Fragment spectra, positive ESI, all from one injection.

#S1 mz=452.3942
85.102 100 = C6H13+
89.060 88
133.086 57
239.149 36 = C10H23O6+
117.091 31 = C6H13O2+
435.368 21 = C24H51O6+
141.164 15 = C10H21+
99.117 14 = C7H15+
177.112 10
103.076 10 = C5H11O2+
83.086 8 = C6H11+
436.372 7
86.105 7
151.096 7 = C6H15O4+
97.102 7 = C7H13+
257.247 6
240.152 6
199.205 5 = C13H27O+
111.117 5 = C8H15+
101.096 5 = C6H13O+
161.117 4 = C8H17O3+
90.064 4
134.089 4
[M+NH4]+ of C24H50O6; a weak lead is CCCCCCCCCCCCCCOCCOCCOCCOCCOCCO or something close to it. (p = 0.68). It comes off at 5.8 min.
Candidates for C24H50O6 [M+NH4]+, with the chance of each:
- 68% CCCCCCCCCCCCCCOCCOCCOCCOCCOCCO
- 32% none of these

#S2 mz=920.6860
85.102 100 = C6H13+
89.060 51 = C4H9O2+
117.091 40 = C6H13O2+
133.086 39
141.164 20 = C10H21+
177.112 13 = C8H17O4+
99.117 13 = C7H15+
87.045 13 = C4H7O2+
447.346 10 = C28H47O4+
257.247 9 = C16H33O2+
101.098 8
83.086 8 = C6H11+
199.206 8 = C13H27O+
86.106 6
97.102 6 = C7H13+
147.049 5
175.133 4 = C9H19O3+
131.070 4 = C6H11O3+
Ion formula probably C46H98NO16+. (p = 0.57). It comes off at 5.9 min.
Candidates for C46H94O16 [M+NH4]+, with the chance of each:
- 16% CCCCCCCCCCOCC(C)OCC(C)OCC(C)OCC(C)OCC(C)OCC(C)OCCOCCOCCOCCOCCOCCOCCOCCOCCO (in silico)
- 84% none of these

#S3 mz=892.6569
89.060 100 = C4H9O2+
133.086 58
85.102 27 = C6H13+
177.112 19 = C8H17O4+
87.045 18 = C4H7O2+
117.091 14 = C6H13O2+
131.070 5 = C6H11O3+
90.063 4
97.102 4 = C7H13+
83.086 4 = C6H11+
[M+NH4]+ of C44H90O16; a weak lead is CCCCCCCCCCCCCCOCCOCCOCCOCCOCCOCCOCCOCCOCCOCCOCCOCCOCCOCCOCCO or something close to it. (p = 0.52). It comes off at 5.7 min.
Candidates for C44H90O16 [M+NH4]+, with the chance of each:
- 33% CCCCCCCCCCCCCCOCCOCCOCCOCCOCCOCCOCCOCCOCCOCCOCCOCCOCCOCCOCCO
- 67% none of these

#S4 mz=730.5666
89.060 100 = C4H9O2+
133.086 62
85.102 43 = C6H13+
87.045 43 = C4H7O2+
103.039 38 = C4H7O3+
173.154 36 = C10H21O2+
117.091 30 = C6H13O2+
227.128 26 = C12H19O4+
115.112 23 = C7H15O+
177.112 22 = C8H17O4+
97.102 17 = C7H13+
125.096 15 = C8H13O+
189.115 13 = C12H15NO+•
447.346 11
131.070 10 = C6H11O3+
147.047 10
95.086 10 = C7H11+
83.086 9 = C6H11+
109.101 9 = C8H13+
81.070 9 = C6H9+
415.232 8
95.016 8
107.086 8 = C8H11+
397.221 7 = C21H33O7+
175.099 6
83.051 5
101.096 5 = C6H13O+
99.081 5 = C6H11O+
101.060 5 = C5H9O2+
301.238 5 = C17H33O4+
149.025 5
174.157 5
121.103 5
99.118 5
245.142 4
141.164 4 = C10H21+
Likely formula C37H76O12 ([M+NH4]+, ion C37H80NO12+). Likely class: Organooxygen compounds. (p = 0.75). It comes off at 5.7 min.
Candidates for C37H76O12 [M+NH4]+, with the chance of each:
- 38% CCCCCCCCCCCCCCCOCCOCCOCCOCCOCCOCCOCCOCCOCCOCCOCCO
- 10% CCCCCCCCCCOCCOCCOCCOCCOCCOCCOCCOCCOCCOCCOCCOCCCCC
- 52% none of these

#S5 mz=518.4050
227.128 100 = C12H19O4+
313.273 67 = C19H37O3+
483.367 64 = C28H51O6+
245.138 60 = C12H21O5+
189.112 47 = C9H17O4+
125.096 47 = C8H13O+
97.102 32 = C7H13+
484.371 25
314.277 17
228.131 15
171.101 14 = C9H15O3+
83.086 13 = C6H11+
95.086 11 = C7H11+
81.070 9 = C6H9+
246.141 9
109.101 9 = C8H13+
107.086 8 = C8H11+
85.102 8 = C6H13+
190.116 6
135.080 5 = C9H11O+
126.100 5
153.091 4 = C9H13O2+
Ion formula probably C28H56NO7+. It comes off at 5.8 min.

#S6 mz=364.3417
89.060 100
151.096 74 = C6H15O4+
133.086 27
85.102 23 = C6H13+
347.315 18 = C20H43O4+
152.100 6
107.071 6 = C4H11O3+
90.064 5
348.319 5
[M+NH4]+ of C20H42O4; a weak lead is 2-[2-(2-tetradecoxyethoxy)ethoxy]ethanol, CCCCCCCCCCCCCCOCCOCCOCCO or something close to it. (p = 0.61). It comes off at 5.8 min.
Candidates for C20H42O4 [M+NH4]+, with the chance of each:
- 61% 2-[2-(2-tetradecoxyethoxy)ethoxy]ethanol, CCCCCCCCCCCCCCOCCOCCOCCO
- 39% none of these

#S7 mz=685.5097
89.060 100 = C4H9O2+
133.086 60
85.102 37 = C6H13+
255.232 25 = C16H31O2+
87.045 18 = C4H7O2+
177.112 17 = C8H17O4+
117.091 13 = C6H13O2+
97.102 8 = C7H13+
227.127 7 = C12H19O4+
83.086 6 = C6H11+
125.096 6 = C8H13O+
131.070 5 = C6H11O3+
95.086 5 = C7H11+
189.112 5 = C9H17O4+
99.117 4 = C7H15+
109.102 4 = C8H13+
81.070 4 = C6H9+
447.347 4
Ion formula probably C35H73O12+. A better scan would help confirm this. (p = 0.51). It comes off at 5.6 min.
Candidates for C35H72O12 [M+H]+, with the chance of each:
- 18% CCCCCCCCCCCCCOCCOCCOCCOCCOCCOCCOCCOCCOCCOCCOCCO
- 4% CC(C)CCCCCCCCCCOCCOCCOCCOCCOCCOCCOCCOCCOCCOCCOCCO
- 78% none of these

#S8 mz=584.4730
89.060 100 = C4H9O2+
85.102 81 = C6H13+
133.086 61
117.091 28 = C6H13O2+
177.112 23 = C8H17O4+
141.164 14 = C10H21+
371.228 13 = C16H35O9+
99.117 11 = C7H15+
257.247 8 = C16H33O2+
195.122 7 = C8H19O5+
83.086 7 = C6H11+
199.206 6 = C13H27O+
86.105 6
97.102 6 = C7H13+
87.045 6 = C4H7O2+
101.096 5 = C6H13O+
253.165 4 = C11H25O6+
111.117 4 = C8H15+
[M+NH4]+ of C30H62O9; a weak lead is CCCCCCCCOCCOCCOCCOCCOCCOCCOCCOCCOCCCCCC or something close to it. A better scan would help confirm this. (p = 0.52). It comes off at 5.7 min.

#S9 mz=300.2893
300.289 100 = C18H38NO2+ precursor
283.268 65
95.086 60 = C7H11+
109.101 35 = C8H13+
85.102 32 = C6H13+
81.070 31 = C6H9+
83.086 31 = C6H11+
83.050 30 = C5H7O+
282.279 24 = C18H36NO+
97.102 22 = C7H13+
101.060 21 = C5H9O2+
284.266 19
268.263 14 = C17H34NO+
123.117 13 = C9H15+
183.174 12 = C12H23O+
111.117 8 = C8H15+
137.133 6 = C10H17+
133.101 6
245.226 6
135.119 6
121.101 6 = C9H13+
240.237 5
110.105 5
90.092 5 = C4H12NO+
96.089 5
107.086 5 = C8H11+
147.117 5 = C11H15+
239.237 4 = C16H31O+
119.086 4 = C9H11+
163.148 4 = C12H19+
263.241 4
99.082 4
149.134 3
93.071 3
98.106 3
201.188 3
The ion is C18H38NO2+. Likely class: Organonitrogen compounds. (p = 1.00). It comes off at 5.6 min.

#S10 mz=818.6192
89.060 100 = C4H9O2+
133.086 56
85.102 23 = C6H13+
177.112 18 = C8H17O4+
87.045 15 = C4H7O2+
117.091 11 = C6H13O2+
147.047 5
97.102 5 = C7H13+
131.070 4 = C6H11O3+
90.063 4
Likely formula C41H84O14 ([M+NH4]+, ion C41H88NO14+). (p = 0.83). It comes off at 5.8 min.
Candidates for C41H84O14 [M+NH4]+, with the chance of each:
- 50% CCCCCCCCCCCCCCCOCCOCCOCCOCCOCCOCCOCCOCCOCCOCCOCCOCCOCCO
- 50% none of these

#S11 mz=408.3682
85.102 100 = C6H13+
89.060 84
133.086 38
391.342 38 = C22H47O5+
195.123 36 = C8H19O5+
117.091 33 = C6H13O2+
141.164 13 = C10H21+
392.345 12
99.117 11 = C7H15+
177.112 8
86.105 8
97.102 7 = C7H13+
83.086 7 = C6H11+
107.071 6 = C4H11O3+
199.206 6 = C13H27O+
151.096 6 = C6H15O4+
251.185 5 = C12H27O5+
257.247 5
111.117 5 = C8H15+
175.133 5 = C9H19O3+
90.064 4
196.126 4
[M+NH4]+ of C22H46O5; a weak lead is 2-[2-[2-(2-tetradecoxyethoxy)ethoxy]ethoxy]ethanol, CCCCCCCCCCCCCCOCCOCCOCCOCCO or something close to it. (p = 0.51). It comes off at 5.8 min.
Candidates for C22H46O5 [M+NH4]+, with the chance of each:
- 25% CCCCCCCCCCOCC(C)OCC(C)OCC(C)OCC(C)O
- 14% 2-[2-[2-(2-tetradecoxyethoxy)ethoxy]ethoxy]ethanol, CCCCCCCCCCCCCCOCCOCCOCCOCCO
- 10% 1-[2-[2-[2-(2-butoxyethoxy)ethoxy]ethoxy]ethoxy]decane, CCCCCCCCCCOCCOCCOCCOCCOCCCC
- 51% none of these

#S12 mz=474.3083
89.060 100 = C4H9O2+
377.326 84 = C21H45O5+
133.086 48
195.123 43 = C8H19O5+
378.329 24
85.102 21 = C6H13+
313.273 18 = C19H37O3+
441.320 14
177.112 14 = C8H17O4+
95.086 12 = C7H11+
81.070 10 = C6H9+
109.101 9 = C8H13+
83.086 9 = C6H11+
97.102 9 = C7H13+
95.050 9 = C6H7O+
123.117 7 = C9H15+
125.096 6 = C8H13O+
107.071 6 = C4H11O3+
151.097 6 = C6H15O4+
107.086 6 = C8H11+
199.023 5
285.242 5
419.198 5
90.063 5
447.347 5
87.045 5 = C4H7O2+
203.091 5 = C9H15O5+
97.065 4 = C6H9O+
196.126 4
289.061 4
[M+NH4]+ of C21H44O8S; a weak lead is CCCCCCCCCCCCCOCCOCCOCCOCCOS(=O)(=O)O or something close to it. Likely class: Organic sulfuric acids and derivatives. (p = 0.59). It comes off at 5.7 min.
Candidates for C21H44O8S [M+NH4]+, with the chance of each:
- 59% CCCCCCCCCCCCCOCCOCCOCCOCCOS(=O)(=O)O
- 41% none of these

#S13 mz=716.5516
89.060 100 = C4H9O2+
133.086 58
85.102 24 = C6H13+
177.112 18 = C8H17O4+
117.091 10 = C6H13O2+
87.045 9 = C4H7O2+
97.102 6 = C7H13+
285.279 5 = C18H37O2+
90.063 4
[M+NH4]+ of C36H74O12; a weak lead is CCCCCCCCCCCCCCOCCOCCOCCOCCOCCOCCOCCOCCOCCOCCOCCO or something close to it. (p = 0.69). It comes off at 5.7 min.
Candidates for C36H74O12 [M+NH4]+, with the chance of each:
- 69% CCCCCCCCCCCCCCOCCOCCOCCOCCOCCOCCOCCOCCOCCOCCOCCO
- 31% none of these

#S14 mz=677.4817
677.480 100 = C34H70NaO11+ precursor
89.060 11 = C4H9O2+
133.086 8
87.045 3 = C4H7O2+
177.113 3 = C8H17O4+
85.102 2 = C6H13+
291.231 2 = C19H31O2+
109.101 2 = C8H13+
95.086 2 = C7H11+
121.065 2 = C8H9O+
247.205 2 = C17H27O+
81.071 1 = C6H9+
107.086 1 = C8H11+
165.093 1
147.080 1 = C10H11O+
147.117 1 = C11H15+
137.134 1
131.070 1 = C6H11O3+
121.101 1 = C9H13+
83.086 1 = C6H11+
125.096 1 = C8H13O+
149.096 1 = C10H13O+
119.087 1
184.074 1
97.102 1 = C7H13+
93.070 1 = C7H9+
163.112 1 = C11H15O+
123.117 1 = C9H15+
159.119 1
135.117 1 = C10H15+
189.114 1
227.131 1
147.047 1
145.103 1
105.071 1
661.451 1 = C33H66NaO11+
Likely formula C34H70O11 ([M+Na]+, ion C34H70NaO11+). Another ion of the same compound would help confirm this. (p = 0.89). It comes off at 5.7 min.

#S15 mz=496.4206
85.102 100 = C6H13+
89.060 70
117.091 36 = C6H13O2+
133.086 27
283.175 21 = C12H27O7+
141.164 16 = C10H21+
99.117 12 = C7H15+
257.247 11 = C16H33O2+
177.112 9
199.206 8 = C13H27O+
101.096 8 = C6H13O+
147.102 8 = C7H15O3+
83.086 7 = C6H11+
86.105 7
479.394 6 = C26H55O7+
97.102 6 = C7H13+
205.143 5 = C10H21O4+
229.216 4 = C14H29O2+
[M+NH4]+ of C26H54O7; a weak lead is 3,6,9,12,15,18-Hexaoxadotriacontan-1-ol, CCCCCCCCCCCCCCOCCOCCOCCOCCOCCOCCO or something close to it. (p = 0.54). It comes off at 5.7 min.
Candidates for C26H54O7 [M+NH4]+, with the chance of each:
- 54% 3,6,9,12,15,18-Hexaoxadotriacontan-1-ol, CCCCCCCCCCCCCCOCCOCCOCCOCCOCCOCCO
- 46% none of these

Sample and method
Source given for the study: environmental samples
Mass spectrometer: Q-Exactive
Preparation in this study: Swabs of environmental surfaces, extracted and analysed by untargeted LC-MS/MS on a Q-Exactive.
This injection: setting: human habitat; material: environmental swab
Dataset: MS Human Habitat Group 2
